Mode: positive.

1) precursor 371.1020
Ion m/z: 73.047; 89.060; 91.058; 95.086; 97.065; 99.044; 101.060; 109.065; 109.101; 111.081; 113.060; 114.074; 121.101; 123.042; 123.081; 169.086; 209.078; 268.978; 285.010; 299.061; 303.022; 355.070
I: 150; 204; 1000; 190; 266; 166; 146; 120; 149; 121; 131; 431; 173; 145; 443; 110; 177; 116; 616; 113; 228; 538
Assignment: Small ions: 113.060 C6H9O2+, 111.081 C7H11O+, 109.101 C8H13+, 101.060 C5H9O2+, 99.044 C5H7O2+, 97.065 C6H9O+, 95.086 C7H11+, 89.060 C4H9O2+. Formula: undetermined. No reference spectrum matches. Retention 651 s.

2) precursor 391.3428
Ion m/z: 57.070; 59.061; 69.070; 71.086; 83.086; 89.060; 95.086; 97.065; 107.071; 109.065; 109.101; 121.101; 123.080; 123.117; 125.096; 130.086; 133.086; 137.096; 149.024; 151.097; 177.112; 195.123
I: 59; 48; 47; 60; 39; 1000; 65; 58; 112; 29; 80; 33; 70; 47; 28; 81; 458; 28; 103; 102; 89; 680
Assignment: Tentatively 2-[2-[2-(2-tetradecoxyethoxy)ethoxy]ethoxy]ethanol, CCCCCCCCCCCCCCOCCOCCOCCOCCO or a related isomer (C22H46O5, [M+H]+). Estimated probability 0.69. Retention 653 s.
Chance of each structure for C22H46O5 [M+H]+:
0.69 2-[2-[2-(2-tetradecoxyethoxy)ethoxy]ethoxy]ethanol, CCCCCCCCCCCCCCOCCOCCOCCOCCO
0.31 not listed
Peaks:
195.123 C8H19O5+
151.097 C6H15O4+
123.117 C9H15+
109.101 C8H13+
107.071 C4H11O3+
97.065 C6H9O+
95.086 C7H11+
71.086 C5H11+
69.070 C5H9+
57.070 C4H9+

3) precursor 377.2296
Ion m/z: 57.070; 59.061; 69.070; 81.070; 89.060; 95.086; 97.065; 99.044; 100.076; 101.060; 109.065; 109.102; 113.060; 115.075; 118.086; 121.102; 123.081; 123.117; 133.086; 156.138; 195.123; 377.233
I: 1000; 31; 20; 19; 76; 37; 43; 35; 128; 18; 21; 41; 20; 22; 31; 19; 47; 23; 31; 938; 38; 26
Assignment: Best ion formula, uncertain: C17H33N2O7+. Another ion of the same compound would help confirm this. Estimated probability 0.55. Retention 651 s.
Peaks:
377.233 precursor
156.138 C9H18NO+
109.102 C8H13+
100.076 C5H10NO+
97.065 C6H9O+
89.060 C4H9O2+
57.070 C4H9+

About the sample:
Mass spectrometer: Q Exactive
Sample: method: positive mode, Q Exactive, MS2 DDA; run type: blank
Title: DOM LCMS Interlab Ring Trial - Lab 2
